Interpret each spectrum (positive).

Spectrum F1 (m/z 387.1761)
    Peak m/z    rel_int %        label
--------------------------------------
      70.065            8     C4H8N+
      84.044           15    C4H6NO+
      86.096           25    C5H12N+
      97.028           51    C5H5O2+
     127.039            8    C6H7O3+
     129.066           11  C5H9N2O2+
     132.102           26  C6H14NO2+
     144.102           12  C7H14NO2+
     164.070           14  C9H10NO2+
     192.066           63 C10H10NO3+ (C7H17NO5 lost)
     197.129           70 C10H17N2O2+ (C7H10O6 lost)
     209.129            9 C11H17N2O2+ (C6H10O6 lost)
     220.060            9
     243.134          100 C11H19N2O4+ (C6H8O4 lost)
     244.137           10
     321.144           23 C16H21N2O5+ (CH6O3 lost)
     351.155           20 C17H23N2O6+ (2 H2O lost)
     369.165            9 C17H25N2O7+ (H2O lost)
What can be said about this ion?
Tentative composition C17H27N2O8+. RT 77 s.

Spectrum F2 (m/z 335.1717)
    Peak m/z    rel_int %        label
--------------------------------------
      66.053            9
      70.065           10     C4H8N+
      72.081           10    C4H10N+
      84.081           17    C5H10N+
      86.096           22    C5H12N+
      90.977           16
     116.071            8  C5H10NO2+
     124.068            8
     136.076           13 C8H10NO+ (C8H13N3O3 lost)
     153.996            9
     173.128           20 C8H17N2O2+ (C8H6N2O2 lost)
     190.098          100 C10H12N3O+ (C6H11NO3 lost)
     191.101           13
     212.178            9
     218.092           21 C11H12N3O2+ (C5H11NO2 lost)
     269.780            9
     289.166           28 C15H21N4O2+ (CH2O2 lost)
     335.172           54 C16H23N4O4+ (precursor)
Annotation?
Ion C16H23N4O4+, likely [M+H]+ of C16H22N4O4; structure open. RT 84 s.

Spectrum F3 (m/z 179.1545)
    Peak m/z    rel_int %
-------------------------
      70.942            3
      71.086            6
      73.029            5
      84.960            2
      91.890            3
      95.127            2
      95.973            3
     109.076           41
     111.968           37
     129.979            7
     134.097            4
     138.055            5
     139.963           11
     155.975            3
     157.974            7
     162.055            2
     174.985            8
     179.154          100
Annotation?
Composition C11H19N2+; not identified further. RT 74 s.

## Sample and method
Organism or sample type: Homo sapiens
Instrument: Q Exactive
Preparation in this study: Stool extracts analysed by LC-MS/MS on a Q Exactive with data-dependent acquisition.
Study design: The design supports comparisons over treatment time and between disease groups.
Clinical group: Crohn's disease
Material: feces
Time: week 4
Project: Untargeted Metabolomics Samples UCSD
Keywords: untargeted metabolomics, LCMS
Repository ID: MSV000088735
